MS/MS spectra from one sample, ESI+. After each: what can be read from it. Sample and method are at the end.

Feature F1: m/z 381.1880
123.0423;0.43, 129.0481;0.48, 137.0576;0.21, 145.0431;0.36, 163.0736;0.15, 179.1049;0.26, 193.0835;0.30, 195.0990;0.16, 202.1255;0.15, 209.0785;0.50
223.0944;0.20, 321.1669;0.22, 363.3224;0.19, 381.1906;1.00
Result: Best ion formula, uncertain: C18H30NaO7+. This spectrum alone may not be enough to confirm it. RT 7.2 min.
Peak formulas, by exact mass: 123.0423 = C5H8NaO2+; 137.0576 = C6H10NaO2+; 163.0736 = C8H12NaO2+; 179.1049 = C9H16NaO2+; 193.0835 = C9H14NaO3+; 195.0990 = C9H16NaO3+; 209.0785 = C9H14NaO4+; 223.0944 = C10H16NaO4+; 381.1906 = precursor

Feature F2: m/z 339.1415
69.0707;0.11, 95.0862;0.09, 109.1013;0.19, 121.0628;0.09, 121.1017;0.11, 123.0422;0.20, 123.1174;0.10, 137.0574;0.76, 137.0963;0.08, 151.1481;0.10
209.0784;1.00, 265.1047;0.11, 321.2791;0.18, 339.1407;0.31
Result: Best ion formula, uncertain: C15H24NaO7+. RT 7.2 min.
Peak formulas, by exact mass: 69.0707 = C5H9+; 95.0862 = C7H11+; 109.1013 = C8H13+; 121.0628 = C6H10NaO+; 121.1017 = C9H13+; 123.0422 = C5H8NaO2+; 123.1174 = C9H15+; 137.0574 = C6H10NaO2+; 137.0963 = C9H13O+; 151.1481 = C11H19+; 209.0784 = C9H14NaO4+; 265.1047 = C12H18NaO5+ loss of C3H6O2; 339.1407 = precursor

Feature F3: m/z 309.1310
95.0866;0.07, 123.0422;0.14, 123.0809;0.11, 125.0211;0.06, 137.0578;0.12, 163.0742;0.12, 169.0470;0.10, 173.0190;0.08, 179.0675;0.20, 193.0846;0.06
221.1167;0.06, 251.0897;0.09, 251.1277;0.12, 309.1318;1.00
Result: C14H22NaO6+; most likely C14H22O6 as [M+Na]+. No structure assigned. RT 7.2 min.
Peak formulas, by exact mass: 95.0866 = C7H11+; 123.0422 = C5H8NaO2+; 123.0809 = C8H11O+; 125.0211 = C4H6NaO3+; 137.0578 = C6H10NaO2+; 163.0742 = C8H12NaO2+; 169.0470 = C6H10NaO4+; 193.0846 = C9H14NaO3+; 251.0897 = C11H16NaO5+ loss of C3H6O; 251.1277 = C14H19O4+ loss of H3NaO2; 309.1318 = precursor

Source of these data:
Acquired on: Q Exactive
Dose: 10 ug/ml
Data set: samples run for paper
Tags: negative mode
